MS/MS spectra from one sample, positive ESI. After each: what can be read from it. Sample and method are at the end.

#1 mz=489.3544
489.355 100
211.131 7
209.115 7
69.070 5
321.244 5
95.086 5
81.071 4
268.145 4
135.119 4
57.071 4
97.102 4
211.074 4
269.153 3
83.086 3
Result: Tentative composition C30H49O5+. A better scan would help confirm this. Eluted at 5.6 min.
Fragment ions: m/z 57.071 C4H9+; m/z 69.070 C5H9+; m/z 81.071 C6H9+; m/z 83.086 C6H11+; m/z 95.086 C7H11+; m/z 97.102 C7H13+; m/z 211.074 C14H11O2+; m/z 321.244 C20H33O3+; m/z 489.355 C30H49O5+ precursor

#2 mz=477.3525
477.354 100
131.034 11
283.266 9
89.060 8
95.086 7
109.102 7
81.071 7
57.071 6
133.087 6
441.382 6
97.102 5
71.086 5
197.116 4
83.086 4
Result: Tentative composition C27H50NaO5+. This ion alone may not settle the call. Eluted at 5.6 min.
Fragment ions: m/z 57.071 C4H9+; m/z 71.086 C5H11+; m/z 81.071 C6H9+; m/z 83.086 C6H11+; m/z 95.086 C7H11+; m/z 97.102 C7H13+; m/z 109.102 C8H13+; m/z 131.034 C5H7O4+; m/z 197.116 C11H17O3+; m/z 477.354 C27H50NaO5+ precursor

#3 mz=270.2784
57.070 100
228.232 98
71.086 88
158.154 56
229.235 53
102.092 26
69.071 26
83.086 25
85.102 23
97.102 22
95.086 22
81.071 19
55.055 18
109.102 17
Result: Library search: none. Ranked ion formulas (unconfirmed): C17H36NO+ (93% of fragment height). Top candidate: [M+H]+ of C17H35NO. If C17H36NO+: main product ions: 228.232 C14H30NO+, 158.154 C9H20NO+, 109.102 C8H13+, 102.092 C5H12NO+, 97.102 C7H13+, 95.086 C7H11+, 85.102 C6H13+, 83.086 C6H11+, 81.071 C6H9+, 71.086 C5H11+, 69.071 C5H9+, 57.070 C4H9+, 55.055 C4H7+. Mass differences fit C3H6 to 228.232. Eluted at 5.6 min.

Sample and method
Species: Homo sapiens
Instrument: Q Exactive
Preparation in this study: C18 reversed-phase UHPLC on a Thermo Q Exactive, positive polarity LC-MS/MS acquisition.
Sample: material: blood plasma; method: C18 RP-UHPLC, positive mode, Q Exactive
Project: ONR HumanStudy
